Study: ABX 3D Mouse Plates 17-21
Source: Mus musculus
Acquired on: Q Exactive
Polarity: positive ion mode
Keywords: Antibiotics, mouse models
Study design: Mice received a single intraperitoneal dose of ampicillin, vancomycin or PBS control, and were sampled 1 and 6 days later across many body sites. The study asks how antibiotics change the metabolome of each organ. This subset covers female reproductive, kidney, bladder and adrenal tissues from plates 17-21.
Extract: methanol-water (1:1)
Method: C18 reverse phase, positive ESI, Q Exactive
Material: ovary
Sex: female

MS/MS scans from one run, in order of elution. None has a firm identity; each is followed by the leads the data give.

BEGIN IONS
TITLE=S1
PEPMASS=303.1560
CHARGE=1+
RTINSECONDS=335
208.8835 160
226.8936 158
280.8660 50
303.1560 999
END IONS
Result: Ion formula C16H24NaO4+; adduct and structure open. This ion alone may not settle the call.

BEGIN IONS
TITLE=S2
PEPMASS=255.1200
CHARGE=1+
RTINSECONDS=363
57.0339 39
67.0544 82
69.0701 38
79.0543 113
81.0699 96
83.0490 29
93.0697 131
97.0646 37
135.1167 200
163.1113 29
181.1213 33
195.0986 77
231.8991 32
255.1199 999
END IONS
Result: Tentative composition C11H20NaO5+. This ion alone may not settle the call. Estimated probability 0.86.
Peaks:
  57.0339 C3H5O+ (loss of C8H15NaO4)
  67.0544 C5H7+ (loss of C6H13NaO5)
  69.0701 C5H9+ (loss of C6H11NaO5)
  79.0543 C6H7+ (loss of C5H13NaO5)
  81.0699 C6H9+ (loss of C5H11NaO5)
  83.0490 C5H7O+ (loss of C6H13NaO4)
  93.0697 C7H9+ (loss of C4H11NaO5)
  97.0646 C6H9O+ (loss of C5H11NaO4)
  135.1167 C10H15+ (loss of CH5NaO5)
  163.1113 C11H15O+ (loss of H5NaO4)
  181.1213 C11H17O2+ (loss of H3NaO3)
  195.0986 C9H16NaO3+ (loss of C2H4O2)
  255.1199 precursor

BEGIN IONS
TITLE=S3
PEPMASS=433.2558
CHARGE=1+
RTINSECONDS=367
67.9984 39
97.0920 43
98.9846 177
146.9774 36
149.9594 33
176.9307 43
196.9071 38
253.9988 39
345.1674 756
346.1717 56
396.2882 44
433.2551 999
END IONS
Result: Tentative composition C23H38NaO6+. Estimated probability 0.83.
Peaks:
  345.1674 C18H26NaO5+ (loss of C5H12O)
  433.2551 precursor

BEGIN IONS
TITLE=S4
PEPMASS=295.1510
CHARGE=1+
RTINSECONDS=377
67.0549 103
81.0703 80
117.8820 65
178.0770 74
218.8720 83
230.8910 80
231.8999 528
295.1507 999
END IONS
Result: Tentative composition C14H24NaO5+. This ion alone may not settle the call.

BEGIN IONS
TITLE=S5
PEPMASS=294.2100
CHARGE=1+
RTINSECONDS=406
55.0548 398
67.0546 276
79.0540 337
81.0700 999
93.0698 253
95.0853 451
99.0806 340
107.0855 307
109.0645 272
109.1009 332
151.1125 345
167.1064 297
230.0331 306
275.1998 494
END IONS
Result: By mass alone: 93.0698 C7H9+, 81.0700 C6H9+, 79.0540 C6H7+, 67.0546 C5H7+, 55.0548 C4H7+. Formula: undetermined. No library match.

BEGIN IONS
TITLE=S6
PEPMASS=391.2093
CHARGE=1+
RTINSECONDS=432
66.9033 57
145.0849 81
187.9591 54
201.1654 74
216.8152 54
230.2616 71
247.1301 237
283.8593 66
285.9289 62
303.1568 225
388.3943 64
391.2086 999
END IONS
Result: Tentative composition C20H32NaO6+. Estimated probability 0.86.
Peaks:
  145.0849 C7H13O3+
  247.1301 C13H20NaO3+ (loss of C7H12O3)
  303.1568 C16H24NaO4+ (loss of C4H8O2)
  391.2086 precursor

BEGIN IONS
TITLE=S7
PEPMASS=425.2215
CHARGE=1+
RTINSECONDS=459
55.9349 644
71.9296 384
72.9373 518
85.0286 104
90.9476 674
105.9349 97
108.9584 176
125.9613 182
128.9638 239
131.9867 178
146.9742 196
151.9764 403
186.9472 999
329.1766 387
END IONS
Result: By mass alone: 85.0286 C4H5O2+. Formula: undetermined. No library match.

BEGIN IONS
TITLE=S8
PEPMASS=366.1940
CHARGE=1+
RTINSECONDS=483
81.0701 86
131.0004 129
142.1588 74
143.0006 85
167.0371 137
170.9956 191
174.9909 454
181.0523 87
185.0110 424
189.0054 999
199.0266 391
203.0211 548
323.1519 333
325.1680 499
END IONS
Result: By mass alone: 142.1588 C9H20N+, 81.0701 C6H9+. Formula: undetermined. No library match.

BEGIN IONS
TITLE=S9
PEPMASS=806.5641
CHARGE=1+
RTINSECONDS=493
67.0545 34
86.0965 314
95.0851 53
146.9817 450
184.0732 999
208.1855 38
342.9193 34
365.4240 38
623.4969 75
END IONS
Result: Tentative composition C44H82NNaO8P+. Estimated probability 0.60.
Peaks:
  86.0965 C5H12N+
  95.0851 C7H11+
  146.9817 C2H5NaO4P+

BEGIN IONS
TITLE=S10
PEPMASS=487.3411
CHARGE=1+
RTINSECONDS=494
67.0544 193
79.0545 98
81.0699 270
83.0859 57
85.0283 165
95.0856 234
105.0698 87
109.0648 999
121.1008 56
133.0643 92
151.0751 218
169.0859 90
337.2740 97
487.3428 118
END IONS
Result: Tentative composition C30H47O5+. Estimated probability 0.87.
Peaks:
  67.0544 C5H7+
  79.0545 C6H7+
  81.0699 C6H9+
  83.0859 C6H11+
  85.0283 C4H5O2+
  95.0856 C7H11+
  105.0698 C8H9+
  109.0648 C7H9O+
  121.1008 C9H13+
  133.0643 C9H9O+
  151.0751 C9H11O2+
  169.0859 C9H13O3+
  337.2740 C21H37O3+ (loss of C9H10O2)
  487.3428 precursor

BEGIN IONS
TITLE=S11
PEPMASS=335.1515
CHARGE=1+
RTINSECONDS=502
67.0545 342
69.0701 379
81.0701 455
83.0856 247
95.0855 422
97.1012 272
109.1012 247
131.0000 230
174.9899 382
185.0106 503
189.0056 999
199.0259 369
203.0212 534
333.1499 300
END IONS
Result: By mass alone: 109.1012 C8H13+, 97.1012 C7H13+, 95.0855 C7H11+, 83.0856 C6H11+, 81.0701 C6H9+, 69.0701 C5H9+, 67.0545 C5H7+. Formula: undetermined. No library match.

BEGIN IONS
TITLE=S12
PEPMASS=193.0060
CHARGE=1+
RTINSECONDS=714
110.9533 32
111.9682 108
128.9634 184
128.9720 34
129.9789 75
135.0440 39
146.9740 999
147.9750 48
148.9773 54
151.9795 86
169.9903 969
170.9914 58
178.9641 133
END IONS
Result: Reads as inorganic or metal-containing ion. Estimated probability 0.80.
